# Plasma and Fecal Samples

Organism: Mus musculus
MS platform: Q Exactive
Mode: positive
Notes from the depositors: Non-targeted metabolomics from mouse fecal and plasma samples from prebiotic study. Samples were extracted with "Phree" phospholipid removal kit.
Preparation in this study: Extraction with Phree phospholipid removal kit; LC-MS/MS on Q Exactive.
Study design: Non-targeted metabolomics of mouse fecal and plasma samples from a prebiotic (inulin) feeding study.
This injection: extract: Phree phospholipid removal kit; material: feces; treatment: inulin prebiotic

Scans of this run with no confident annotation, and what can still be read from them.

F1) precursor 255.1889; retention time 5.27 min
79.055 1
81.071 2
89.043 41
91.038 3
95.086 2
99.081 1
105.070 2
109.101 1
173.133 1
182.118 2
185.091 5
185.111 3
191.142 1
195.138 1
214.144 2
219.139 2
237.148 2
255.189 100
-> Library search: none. Formula candidates: C14H27N2S+ 0.23.

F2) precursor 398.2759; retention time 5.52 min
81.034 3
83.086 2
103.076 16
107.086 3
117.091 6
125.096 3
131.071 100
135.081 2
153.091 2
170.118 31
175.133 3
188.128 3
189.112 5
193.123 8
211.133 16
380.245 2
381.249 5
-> Best ion formula, uncertain: C18H40NO8+. Estimated probability 0.77.
Annotated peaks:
- 381.249 = C18H37O8+ loss of NH3
- 211.133 = C12H19O3+
- 193.123 = C12H17O2+
- 189.112 = C9H17O4+
- 170.118 = C9H16NO2+
- 131.071 = C6H11O3+
- 117.091 = C6H13O2+
- 103.076 = C5H11O2+

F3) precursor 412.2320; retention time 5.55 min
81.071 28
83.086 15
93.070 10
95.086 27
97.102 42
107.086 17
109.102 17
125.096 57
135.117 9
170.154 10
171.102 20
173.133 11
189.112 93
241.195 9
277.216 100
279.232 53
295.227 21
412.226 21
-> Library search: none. Formula candidates: C21H34NO7+ 0.79. The first would be C21H33NO7 as [M+H]+. Assuming C21H34NO7+: fragment formulas: 295.227 C18H31O3+, 279.232 C18H31O2+, 277.216 C18H29O2+, 241.195 C18H25+, 189.112 C9H17O4+, 173.133 C13H17+, 171.102 C9H15O3+, 170.154 C10H20NO+, 135.117 C10H15+, 125.096 C8H13O+, 109.102 C8H13+, 107.086 C8H11+, 97.102 C7H13+, 95.086 C7H11+, 93.070 C7H9+, 83.086 C6H11+, 81.071 C6H9+.

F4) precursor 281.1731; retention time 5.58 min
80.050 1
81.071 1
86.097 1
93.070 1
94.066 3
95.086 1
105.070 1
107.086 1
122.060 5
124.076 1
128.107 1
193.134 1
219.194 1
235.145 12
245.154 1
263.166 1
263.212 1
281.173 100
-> Best ion formula, uncertain: C19H22NO+. The selected precursor is its M+1 isotope peak.

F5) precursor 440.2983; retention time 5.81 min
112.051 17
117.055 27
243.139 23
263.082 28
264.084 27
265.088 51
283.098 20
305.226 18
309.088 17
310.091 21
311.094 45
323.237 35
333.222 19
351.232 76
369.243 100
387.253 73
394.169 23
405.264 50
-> Best ion formula, uncertain: C24H42NO6+. A better scan would help confirm this. Estimated probability 0.70.
Annotated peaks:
- 405.264 = C24H37O5+ loss of H2O + NH3
- 387.253 = C24H35O4+ loss of 2 H2O + NH3
- 369.243 = C24H33O3+ loss of H9NO3
- 351.232 = C24H31O2+ loss of H11NO4
- 323.237 = C23H31O+
- 305.226 = C23H29+
- 117.055 = C5H9O3+

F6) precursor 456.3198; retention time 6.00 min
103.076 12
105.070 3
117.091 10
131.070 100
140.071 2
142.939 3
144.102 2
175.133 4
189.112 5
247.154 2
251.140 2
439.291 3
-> Likely formula C21H42O9 ([M+NH4]+, ion C21H46NO9+). Estimated probability 0.82.
Possible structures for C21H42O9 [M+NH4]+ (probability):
- CC(O)COC(C)COC(C)COC(C)COC(C)COC(C)COC(C)C(=O)O (in silico) (0.19)
- CC(O)COC(C)COC(C)COC(C)COC(C)COC(C)COCCC(=O)O (0.04)
- not listed (0.77)
Annotated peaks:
- 189.112 = C9H17O4+
- 175.133 = C9H19O3+
- 131.070 = C6H11O3+
- 117.091 = C6H13O2+
- 103.076 = C5H11O2+

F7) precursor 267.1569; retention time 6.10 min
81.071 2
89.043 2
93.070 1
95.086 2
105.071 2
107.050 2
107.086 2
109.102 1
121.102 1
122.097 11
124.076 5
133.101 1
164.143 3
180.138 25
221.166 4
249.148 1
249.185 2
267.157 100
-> Best ion formula, uncertain: C13H24NaO4+. This spectrum alone may not be enough to confirm it.

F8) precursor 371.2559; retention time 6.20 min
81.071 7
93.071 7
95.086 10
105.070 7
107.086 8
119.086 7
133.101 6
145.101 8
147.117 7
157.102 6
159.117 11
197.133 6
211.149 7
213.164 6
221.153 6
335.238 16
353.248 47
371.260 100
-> Likely formula C24H38O5 ([M+H-2H2O]+, ion C24H35O3+). Class: Steroids and steroid derivatives. Estimated probability 0.77.
Possible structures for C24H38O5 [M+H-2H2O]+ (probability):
- CC(CCC(=O)O)C1CCC2C3C(=CC(O)C12C)C1(C)CCC(O)CC1CC3O (0.12)
- CC(CCC(=O)O)C1CCC2C3C(=O)C(O)C4CC(O)CCC4(C)C3CCC12C (0.10)
- CC(CCC(=O)O)C1CCC2C3C(O)C=C4CC(O)CCC4(C)C3C(O)CC12C (0.03)
- not listed (0.75)
Annotated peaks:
- 371.260 = C24H35O3+ precursor
- 353.248 = C24H33O2+ loss of H2O
- 335.238 = C24H31O+ loss of 2 H2O
- 221.153 = C14H21O2+
- 213.164 = C16H21+
- 211.149 = C16H19+
- 197.133 = C15H17+
- 159.117 = C12H15+
- 157.102 = C12H13+
- 147.117 = C11H15+
- 145.101 = C11H13+
- 133.101 = C10H13+
- 119.086 = C9H11+
- 107.086 = C8H11+
- 105.070 = C8H9+
- 95.086 = C7H11+
- 93.071 = C7H9+
- 81.071 = C6H9+

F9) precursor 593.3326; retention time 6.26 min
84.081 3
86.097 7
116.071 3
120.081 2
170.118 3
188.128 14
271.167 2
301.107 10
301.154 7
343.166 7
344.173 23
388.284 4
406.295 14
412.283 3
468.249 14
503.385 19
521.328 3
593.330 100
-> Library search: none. No confident formula. Small ions: 120.081 C8H10N+, 116.071 C5H10NO2+, 86.097 C5H12N+, 84.081 C5H10N+.

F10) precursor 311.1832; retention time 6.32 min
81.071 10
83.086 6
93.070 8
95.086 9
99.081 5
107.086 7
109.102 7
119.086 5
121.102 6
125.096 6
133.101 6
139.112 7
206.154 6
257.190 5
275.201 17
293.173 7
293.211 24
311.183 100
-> Best ion formula, uncertain: C15H28NaO5+. Another ion of the same compound would help confirm this. Estimated probability 0.75.
Annotated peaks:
- 311.183 = C15H28NaO5+ precursor
- 293.173 = C15H26NaO4+ loss of H2O
- 139.112 = C9H15O+
- 133.101 = C10H13+
- 125.096 = C8H13O+
- 121.102 = C9H13+
- 119.086 = C9H11+
- 109.102 = C8H13+
- 107.086 = C8H11+
- 99.081 = C6H11O+
- 95.086 = C7H11+
- 93.070 = C7H9+
- 83.086 = C6H11+
- 81.071 = C6H9+

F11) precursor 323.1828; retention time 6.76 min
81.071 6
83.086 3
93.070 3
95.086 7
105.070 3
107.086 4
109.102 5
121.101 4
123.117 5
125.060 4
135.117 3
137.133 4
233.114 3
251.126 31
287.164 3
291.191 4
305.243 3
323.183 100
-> Likely formula C16H28O5 ([M+Na]+, ion C16H28NaO5+). Another ion of the same compound would help confirm this. Estimated probability 0.89.
Annotated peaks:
- 323.183 = C16H28NaO5+ precursor
- 251.126 = C12H20NaO4+ loss of C4H8O
- 233.114 = C12H18NaO3+ loss of C4H10O2
- 137.133 = C10H17+
- 135.117 = C10H15+
- 125.060 = C7H9O2+
- 123.117 = C9H15+
- 121.101 = C9H13+
- 109.102 = C8H13+
- 107.086 = C8H11+
- 105.070 = C8H9+
- 95.086 = C7H11+
- 93.070 = C7H9+
- 83.086 = C6H11+
- 81.071 = C6H9+

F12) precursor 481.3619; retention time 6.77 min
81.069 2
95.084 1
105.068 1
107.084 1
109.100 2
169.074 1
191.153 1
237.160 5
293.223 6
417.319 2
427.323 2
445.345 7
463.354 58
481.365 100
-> Best ion formula, uncertain: C27H49N2O5+. Estimated probability 0.59.
Annotated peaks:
- 481.365 = C27H49N2O5+ precursor
- 463.354 = C27H47N2O4+ loss of H2O
- 445.345 = C27H45N2O3+ loss of 2 H2O
- 293.223 = C17H29N2O2+
- 237.160 = C13H21N2O2+

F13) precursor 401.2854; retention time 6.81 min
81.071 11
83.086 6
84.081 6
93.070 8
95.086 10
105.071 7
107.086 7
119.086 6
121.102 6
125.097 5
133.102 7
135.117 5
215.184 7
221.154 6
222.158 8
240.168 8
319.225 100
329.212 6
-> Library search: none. No confident formula. Small ions: 135.117 C10H15+, 133.102 C10H13+, 125.097 C8H13O+, 121.102 C9H13+, 119.086 C9H11+, 107.086 C8H11+, 105.071 C8H9+, 95.086 C7H11+, 93.070 C7H9+, 84.081 C5H10N+, 83.086 C6H11+, 81.071 C6H9+.

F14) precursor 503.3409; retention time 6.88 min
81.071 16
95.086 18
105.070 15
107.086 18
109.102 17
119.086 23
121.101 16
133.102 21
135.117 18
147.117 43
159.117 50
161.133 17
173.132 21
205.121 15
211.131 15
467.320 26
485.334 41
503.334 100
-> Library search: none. No confident formula. Mass differences fit 2 H2O to 467.320. Small ions: 173.132 C13H17+, 161.133 C12H17+, 159.117 C12H15+, 147.117 C11H15+, 135.117 C10H15+, 133.102 C10H13+, 121.101 C9H13+, 119.086 C9H11+, 109.102 C8H13+, 107.086 C8H11+, 105.070 C8H9+, 95.086 C7H11+, 81.071 C6H9+.

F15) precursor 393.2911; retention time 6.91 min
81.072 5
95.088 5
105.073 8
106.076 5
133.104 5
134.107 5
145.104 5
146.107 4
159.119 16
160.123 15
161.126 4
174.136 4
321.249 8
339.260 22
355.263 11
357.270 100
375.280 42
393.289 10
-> Ion formula C24H39O4+; adduct and structure open. The selected precursor is its M+2 isotope peak.

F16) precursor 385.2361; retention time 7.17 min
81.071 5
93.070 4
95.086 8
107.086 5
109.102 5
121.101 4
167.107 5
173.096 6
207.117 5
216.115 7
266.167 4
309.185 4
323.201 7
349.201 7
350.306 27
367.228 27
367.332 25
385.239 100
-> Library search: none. No confident formula. Small ions: 121.101 C9H13+, 109.102 C8H13+, 107.086 C8H11+, 95.086 C7H11+, 93.070 C7H9+, 81.071 C6H9+.

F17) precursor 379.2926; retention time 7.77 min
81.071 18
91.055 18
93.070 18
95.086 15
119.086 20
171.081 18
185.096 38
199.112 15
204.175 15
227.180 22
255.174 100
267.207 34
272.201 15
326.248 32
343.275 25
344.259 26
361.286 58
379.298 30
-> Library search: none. No confident formula. Small ions: 119.086 C9H11+, 95.086 C7H11+, 93.070 C7H9+, 91.055 C7H7+, 81.071 C6H9+.

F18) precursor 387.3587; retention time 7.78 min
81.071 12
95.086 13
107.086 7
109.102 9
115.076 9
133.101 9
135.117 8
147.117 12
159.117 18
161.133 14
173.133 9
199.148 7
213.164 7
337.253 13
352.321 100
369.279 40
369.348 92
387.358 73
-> Likely formula C22H46N2O3 ([M+H]+, ion C22H47N2O3+). Estimated probability 0.82.
Annotated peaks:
- 387.358 = C22H47N2O3+ precursor
- 369.348 = C22H45N2O2+ loss of H2O
- 352.321 = C22H42NO2+ loss of H2O + NH3
- 199.148 = C15H19+
- 173.133 = C13H17+
- 161.133 = C12H17+
- 159.117 = C12H15+
- 147.117 = C11H15+
- 135.117 = C10H15+
- 133.101 = C10H13+
- 115.076 = C6H11O2+
- 109.102 = C8H13+
- 107.086 = C8H11+
- 95.086 = C7H11+
- 81.071 = C6H9+

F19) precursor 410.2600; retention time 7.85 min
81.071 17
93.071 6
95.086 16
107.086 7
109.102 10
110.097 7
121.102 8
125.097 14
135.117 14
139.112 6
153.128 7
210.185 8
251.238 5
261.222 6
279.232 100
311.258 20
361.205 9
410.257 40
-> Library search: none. No confident formula. Small ions: 153.128 C10H17O+, 139.112 C9H15O+, 135.117 C10H15+, 125.097 C8H13O+, 121.102 C9H13+, 110.097 C7H12N+, 109.102 C8H13+, 107.086 C8H11+, 95.086 C7H11+, 93.071 C7H9+, 81.071 C6H9+.

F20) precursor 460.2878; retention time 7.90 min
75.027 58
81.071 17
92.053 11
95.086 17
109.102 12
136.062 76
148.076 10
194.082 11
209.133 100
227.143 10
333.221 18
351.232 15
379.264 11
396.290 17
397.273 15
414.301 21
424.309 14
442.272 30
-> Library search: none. No confident formula. Small ions: 136.062 C5H6N5+, 109.102 C8H13+, 95.086 C7H11+, 81.071 C6H9+.

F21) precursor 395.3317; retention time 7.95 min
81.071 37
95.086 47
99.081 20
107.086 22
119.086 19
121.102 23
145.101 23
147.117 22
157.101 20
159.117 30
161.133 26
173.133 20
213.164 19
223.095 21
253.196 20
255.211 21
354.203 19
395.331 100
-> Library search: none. Formula candidates: C28H43O+ 0.84. Assuming C28H43O+: assigned ions: 255.211 C19H27+, 253.196 C19H25+, 213.164 C16H21+, 173.133 C13H17+, 161.133 C12H17+, 159.117 C12H15+, 157.101 C12H13+, 147.117 C11H15+, 145.101 C11H13+, 121.102 C9H13+, 119.086 C9H11+, 107.086 C8H11+, 99.081 C6H11O+, 95.086 C7H11+, 81.071 C6H9+.

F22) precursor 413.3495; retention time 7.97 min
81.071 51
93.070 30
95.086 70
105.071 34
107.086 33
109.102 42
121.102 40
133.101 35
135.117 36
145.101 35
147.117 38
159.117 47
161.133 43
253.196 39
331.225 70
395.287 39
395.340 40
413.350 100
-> Best ion formula, uncertain: C22H45N4O3+. This spectrum alone may not be enough to confirm it. Estimated probability 0.61.
Possible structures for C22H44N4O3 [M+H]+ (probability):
- C16:0 N-Acyl Arginine, CCCCCCCCCCCCCCCC(=O)NC(CCCN=C(N)N)C(=O)O (0.43)
- not listed (0.57)
Annotated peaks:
- 413.350 = C22H45N4O3+ precursor
- 395.340 = C22H43N4O2+ loss of H2O
- 161.133 = C12H17+
- 159.117 = C12H15+
- 147.117 = C11H15+
- 145.101 = C11H13+
- 135.117 = C10H15+
- 133.101 = C10H13+
- 121.102 = C9H13+
- 109.102 = C8H13+
- 107.086 = C8H11+
- 105.071 = C8H9+
- 95.086 = C7H11+
- 93.070 = C7H9+
- 81.071 = C6H9+

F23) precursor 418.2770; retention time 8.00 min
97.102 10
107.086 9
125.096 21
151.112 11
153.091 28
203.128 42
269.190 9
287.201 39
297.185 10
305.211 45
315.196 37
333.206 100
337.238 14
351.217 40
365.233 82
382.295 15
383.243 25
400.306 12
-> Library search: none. No confident formula. Small ions: 125.096 C8H13O+, 107.086 C8H11+, 97.102 C7H13+.

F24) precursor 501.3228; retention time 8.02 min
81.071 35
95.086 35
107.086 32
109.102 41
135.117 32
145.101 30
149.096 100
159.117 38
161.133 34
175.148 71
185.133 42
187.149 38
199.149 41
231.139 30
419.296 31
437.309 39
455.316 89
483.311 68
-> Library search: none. Formula candidates: C31H41N4O2+ 0.12. Mass differences fit H2O to 483.311, CH2O2 + H2O to 437.309. Small ions: 161.133 C12H17+, 159.117 C12H15+, 149.096 C10H13O+, 145.101 C11H13+, 135.117 C10H15+, 109.102 C8H13+, 107.086 C8H11+, 95.086 C7H11+, 81.071 C6H9+.

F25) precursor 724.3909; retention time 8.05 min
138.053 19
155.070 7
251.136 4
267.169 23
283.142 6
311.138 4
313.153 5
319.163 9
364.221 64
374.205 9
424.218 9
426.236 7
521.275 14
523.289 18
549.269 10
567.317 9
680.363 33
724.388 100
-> Best ion formula, uncertain: C36H55N5NaO9+. Another ion of the same compound would help confirm this. Estimated probability 0.66.
Annotated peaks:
- 724.388 = C36H55N5NaO9+ precursor
- 680.363 = C34H51N5NaO8+ loss of C2H4O
- 549.269 = C28H38N4NaO6+
- 313.153 = C16H22N2NaO3+
- 283.142 = C15H20N2NaO2+
- 267.169 = C12H24N2NaO3+
- 155.070 = C8H11O3+
- 138.053 = C5H9NNaO2+
